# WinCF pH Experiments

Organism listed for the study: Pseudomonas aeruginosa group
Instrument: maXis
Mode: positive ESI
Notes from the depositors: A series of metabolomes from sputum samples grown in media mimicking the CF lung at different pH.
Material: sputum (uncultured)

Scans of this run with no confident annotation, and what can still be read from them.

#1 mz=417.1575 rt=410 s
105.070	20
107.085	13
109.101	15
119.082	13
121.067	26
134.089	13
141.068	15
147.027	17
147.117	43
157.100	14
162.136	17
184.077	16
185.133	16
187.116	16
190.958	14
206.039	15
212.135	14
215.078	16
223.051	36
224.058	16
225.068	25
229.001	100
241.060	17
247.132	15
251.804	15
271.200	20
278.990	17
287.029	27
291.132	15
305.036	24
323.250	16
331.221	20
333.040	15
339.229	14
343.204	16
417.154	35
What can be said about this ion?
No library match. No formula scored well. Low-mass fragments fit 157.100 C12H13+, 147.117 C11H15+, 109.101 C8H13+, 105.070 C8H9+.

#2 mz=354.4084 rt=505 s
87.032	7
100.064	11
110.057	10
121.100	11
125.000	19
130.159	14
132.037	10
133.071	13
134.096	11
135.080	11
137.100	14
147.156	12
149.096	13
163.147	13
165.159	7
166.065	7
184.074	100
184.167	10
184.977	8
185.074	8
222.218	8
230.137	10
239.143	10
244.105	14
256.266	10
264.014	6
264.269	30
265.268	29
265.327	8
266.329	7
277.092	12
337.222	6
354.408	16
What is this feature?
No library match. No formula scored well. Low-mass fragments fit 134.096 C9H12N+, 130.159 C8H20N+.

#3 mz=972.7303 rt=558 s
184.067	9
252.258	7
264.265	15
265.266	6
283.319	6
366.369	7
429.778	10
463.827	7
464.353	6	C31H46NO2+
479.575	6
482.531	9	C32H68NO+
487.008	7
492.322	6
492.526	6
494.074	6
494.563	100	C34H72N+
495.568	22
498.210	6
612.566	7
614.628	8
630.614	31	C42H80NO2+
631.614	38
631.676	6	C44H87O+
632.628	13
649.642	6
673.531	7
725.541	6	C38H77O12+
727.612	8	C43H83O8+
729.474	8	C39H69O12+
772.619	6
792.660	6
793.676	7	C45H93O10+
816.595	7
820.616	6	C44H86NO12+
955.717	11
956.743	6
Best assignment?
C54H102NO13+; most likely C54H101NO13 as [M+H]+. No structure assigned. Likely class: Sphingolipids. A better scan would help confirm this. (p = 0.89)
